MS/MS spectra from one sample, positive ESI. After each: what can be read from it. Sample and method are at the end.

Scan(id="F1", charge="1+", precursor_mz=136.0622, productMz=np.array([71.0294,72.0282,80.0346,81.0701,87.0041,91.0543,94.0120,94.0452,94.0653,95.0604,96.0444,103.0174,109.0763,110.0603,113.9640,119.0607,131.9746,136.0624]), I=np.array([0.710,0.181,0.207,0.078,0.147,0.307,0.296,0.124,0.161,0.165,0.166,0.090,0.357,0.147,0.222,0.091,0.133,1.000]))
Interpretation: Ion formula probably C5H6N5+. Eluted at 4.5 min.

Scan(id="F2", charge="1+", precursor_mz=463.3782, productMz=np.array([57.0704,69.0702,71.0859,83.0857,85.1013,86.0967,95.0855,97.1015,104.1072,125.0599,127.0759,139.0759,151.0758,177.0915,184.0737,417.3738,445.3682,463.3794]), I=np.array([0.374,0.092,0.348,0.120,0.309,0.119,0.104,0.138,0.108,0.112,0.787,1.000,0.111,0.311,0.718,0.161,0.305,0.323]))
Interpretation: Neutral losses: H2O to 445.3682, CH2O2 to 417.3738. By mass alone: 127.0759 C7H11O2+, 104.1072 C5H14NO+, 97.1015 C7H13+, 95.0855 C7H11+, 86.0967 C5H12N+, 85.1013 C6H13+, 83.0857 C6H11+, 71.0859 C5H11+, 69.0702 C5H9+, 57.0704 C4H9+. Eluted at 6.1 min.

Scan(id="F3", charge="1+", precursor_mz=254.2484, productMz=np.array([55.0547,57.0704,60.0449,69.0702,70.0735,71.0859,83.0857,85.1013,95.0855,97.1013,111.1170,125.1329,144.1528,158.8962,195.2114,212.2379,213.2408,254.2481]), I=np.array([0.124,0.189,0.276,0.277,0.025,0.043,0.307,0.030,0.021,0.207,0.137,0.094,0.018,0.021,0.021,0.473,0.068,1.000]), label=["C4H7+ (C12H25NO lost)","C4H9+ (C12H23NO lost)","C2H6NO+ (C14H26 lost)","C5H9+ (C11H23NO lost)","","C5H11+ (C11H21NO lost)","C6H11+ (C10H21NO lost)","C6H13+ (C10H19NO lost)","C7H11+ (C9H21NO lost)","C7H13+ (C9H19NO lost)","C8H15+ (C8H17NO lost)","C9H17+ (C7H15NO lost)","","","C14H27+ (C2H5NO lost)","C14H30N+ (C2H2O lost)","","C16H32NO+ (precursor)"])
Interpretation: Likely formula C16H31NO ([M+H]+, ion C16H32NO+). Eluted at 7.1 min.

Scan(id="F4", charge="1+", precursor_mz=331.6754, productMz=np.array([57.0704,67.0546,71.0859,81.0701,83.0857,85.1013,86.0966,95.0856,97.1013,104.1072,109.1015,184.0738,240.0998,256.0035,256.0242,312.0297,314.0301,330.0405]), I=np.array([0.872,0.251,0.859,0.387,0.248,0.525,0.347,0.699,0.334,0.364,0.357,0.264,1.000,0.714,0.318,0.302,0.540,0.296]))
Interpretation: By mass alone: 109.1015 C8H13+, 104.1072 C5H14NO+, 97.1013 C7H13+, 95.0856 C7H11+, 86.0966 C5H12N+, 85.1013 C6H13+, 83.0857 C6H11+, 81.0701 C6H9+, 71.0859 C5H11+, 67.0546 C5H7+, 57.0704 C4H9+. Commonly read as 104.1072 (choline), though other structures fit. Eluted at 5.4 min.

Scan(id="F5", charge="1+", precursor_mz=366.2285, productMz=np.array([158.9591,181.9516,196.9995,198.9547,209.1332,211.1123,212.9704,238.0015,239.0096,264.9886,267.1747,268.1783,282.9988,285.1852,313.1799,324.0020,331.1909,332.1950]), I=np.array([0.075,0.084,0.119,0.146,0.087,0.298,0.077,0.071,0.087,0.685,1.000,0.220,0.096,0.225,0.211,0.217,0.401,0.091]), label=["","","","","","","","","","","C19H23O+ (CH9NO4 lost)","","","C19H25O2+ (CH7NO3 lost)","C20H25O3+ (2 H2O + NH3 lost)","","C20H27O4+ (H2O + NH3 lost)",""])
Interpretation: Likely formula C20H28O5 ([M+NH4]+, ion C20H32NO5+). Eluted at 3.2 min.

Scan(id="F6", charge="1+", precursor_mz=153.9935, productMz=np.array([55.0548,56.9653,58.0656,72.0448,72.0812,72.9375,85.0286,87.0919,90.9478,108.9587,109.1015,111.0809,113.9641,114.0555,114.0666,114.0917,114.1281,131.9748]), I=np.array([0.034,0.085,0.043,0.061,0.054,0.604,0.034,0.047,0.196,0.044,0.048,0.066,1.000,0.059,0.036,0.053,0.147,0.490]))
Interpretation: Reads as inorganic or metal-containing ion. Eluted at 3.2 min.

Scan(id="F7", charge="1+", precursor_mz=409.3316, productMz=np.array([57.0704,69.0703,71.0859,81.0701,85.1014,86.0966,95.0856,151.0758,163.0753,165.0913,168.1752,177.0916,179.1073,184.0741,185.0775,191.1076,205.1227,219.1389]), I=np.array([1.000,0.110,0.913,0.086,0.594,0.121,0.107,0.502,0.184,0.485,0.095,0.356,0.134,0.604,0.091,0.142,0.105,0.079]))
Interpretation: By mass alone: 168.1752 C11H22N+, 95.0856 C7H11+, 86.0966 C5H12N+, 85.1014 C6H13+, 81.0701 C6H9+, 71.0859 C5H11+, 69.0703 C5H9+, 57.0704 C4H9+. Eluted at 5.8 min.

Scan(id="F8", charge="1+", precursor_mz=854.5676, productMz=np.array([57.0704,60.0813,67.0546,69.0702,71.0733,81.0702,83.0857,86.0966,91.0544,95.0856,104.1072,109.1015,120.1022,125.0003,146.9823,184.0740,185.0775,671.5027]), I=np.array([0.019,0.036,0.021,0.019,0.014,0.030,0.016,0.229,0.015,0.018,0.016,0.015,0.018,0.058,0.160,1.000,0.066,0.015]), label=["","","","","","","","C5H12N+","","","","","","C2H6O4P+","","C5H15NO4P+","",""])
Interpretation: Tentatively the lipid PC 42:10 (C50H80NO8P, [M+H]+). A better scan would help confirm this. Eluted at 7.3 min.

Scan(id="F9", charge="1+", precursor_mz=584.3347, productMz=np.array([60.0812,81.0702,86.0966,87.1000,98.9843,104.1072,105.1106,125.0003,184.0740,185.0772,351.1248,548.3187,566.3252,567.3267]), I=np.array([0.061,0.010,0.229,0.012,0.011,0.863,0.051,0.099,1.000,0.059,0.012,0.014,0.038,0.013]), label=["C3H10N+","","C5H12N+","","","C5H14NO+","","C2H6O4P+","C5H15NO4P+","","","","",""])
Interpretation: Tentatively the lipid LPC 22:6;O (C30H50NO8P, [M+H]+). Eluted at 4.5 min.

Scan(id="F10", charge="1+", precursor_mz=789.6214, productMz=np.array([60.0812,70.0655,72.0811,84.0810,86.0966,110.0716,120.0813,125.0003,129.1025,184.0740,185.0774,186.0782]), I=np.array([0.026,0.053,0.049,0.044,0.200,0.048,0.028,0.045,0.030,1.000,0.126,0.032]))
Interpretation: By mass alone: 86.0966 C5H12N+, 70.0655 C4H8N+. Eluted at 4.1 min.

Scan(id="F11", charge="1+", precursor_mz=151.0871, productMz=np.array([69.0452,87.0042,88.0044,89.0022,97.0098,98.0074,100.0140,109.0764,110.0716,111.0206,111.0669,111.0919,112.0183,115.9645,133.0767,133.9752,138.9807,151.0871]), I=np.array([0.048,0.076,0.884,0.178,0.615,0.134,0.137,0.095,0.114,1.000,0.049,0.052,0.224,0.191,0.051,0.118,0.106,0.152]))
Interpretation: Ion formula probably C8H11N2O+. May be an in-source fragment. Much of the strong signal is not assigned to this ion. Eluted at 6.5 min.

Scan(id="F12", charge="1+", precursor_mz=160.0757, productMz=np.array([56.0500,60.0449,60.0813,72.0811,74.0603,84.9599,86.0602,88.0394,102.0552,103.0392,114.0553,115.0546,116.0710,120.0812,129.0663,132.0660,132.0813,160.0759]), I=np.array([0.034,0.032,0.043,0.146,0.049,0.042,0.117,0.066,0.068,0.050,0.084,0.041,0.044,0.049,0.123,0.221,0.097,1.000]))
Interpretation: Ion formula probably C10H10NO+. Eluted at 0.5 min.

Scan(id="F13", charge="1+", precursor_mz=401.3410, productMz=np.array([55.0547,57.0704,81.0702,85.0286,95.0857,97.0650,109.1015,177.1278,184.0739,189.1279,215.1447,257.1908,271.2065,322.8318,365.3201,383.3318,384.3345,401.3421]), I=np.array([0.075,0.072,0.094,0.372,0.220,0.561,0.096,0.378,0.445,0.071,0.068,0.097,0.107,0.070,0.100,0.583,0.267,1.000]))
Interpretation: Neutral losses: H2O to 383.3318, 2 H2O to 365.3201. By mass alone: 109.1015 C8H13+, 97.0650 C6H9O+, 95.0857 C7H11+, 85.0286 C4H5O2+, 81.0702 C6H9+, 57.0704 C4H9+, 55.0547 C4H7+. Eluted at 5.9 min.

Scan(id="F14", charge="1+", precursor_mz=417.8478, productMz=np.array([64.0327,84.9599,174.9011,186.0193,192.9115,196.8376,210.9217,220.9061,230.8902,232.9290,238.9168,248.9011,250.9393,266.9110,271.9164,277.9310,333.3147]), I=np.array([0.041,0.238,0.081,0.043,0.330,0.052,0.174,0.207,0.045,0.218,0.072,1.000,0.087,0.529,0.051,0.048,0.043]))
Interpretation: Reads as inorganic or metal-containing ion. Eluted at 8.3 min.

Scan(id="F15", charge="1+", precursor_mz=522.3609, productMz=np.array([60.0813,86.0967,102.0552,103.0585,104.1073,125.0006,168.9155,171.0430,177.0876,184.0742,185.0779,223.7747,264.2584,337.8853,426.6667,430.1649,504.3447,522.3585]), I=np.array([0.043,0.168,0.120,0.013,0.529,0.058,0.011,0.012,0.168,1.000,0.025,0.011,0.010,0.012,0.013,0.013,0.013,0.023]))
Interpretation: By mass alone: 104.1073 C5H14NO+, 102.0552 C4H8NO2+, 86.0967 C5H12N+. Commonly read as 104.1073 (choline), though other structures fit. Eluted at 1.9 min.

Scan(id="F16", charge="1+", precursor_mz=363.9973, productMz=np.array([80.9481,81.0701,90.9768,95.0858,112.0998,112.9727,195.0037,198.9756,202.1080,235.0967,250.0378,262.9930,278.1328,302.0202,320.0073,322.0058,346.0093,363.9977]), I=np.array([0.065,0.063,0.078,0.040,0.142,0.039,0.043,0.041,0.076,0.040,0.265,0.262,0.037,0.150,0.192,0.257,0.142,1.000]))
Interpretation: Neutral losses: CO2 to 320.0073. By mass alone: 95.0858 C7H11+, 81.0701 C6H9+. Eluted at 2.2 min.

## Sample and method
Organism: Mus musculus
MS platform: Q Exactive
Study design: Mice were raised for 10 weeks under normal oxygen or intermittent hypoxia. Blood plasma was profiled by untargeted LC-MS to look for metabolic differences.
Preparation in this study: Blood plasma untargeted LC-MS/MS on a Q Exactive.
Material: blood plasma
Time: 10 weeks
Data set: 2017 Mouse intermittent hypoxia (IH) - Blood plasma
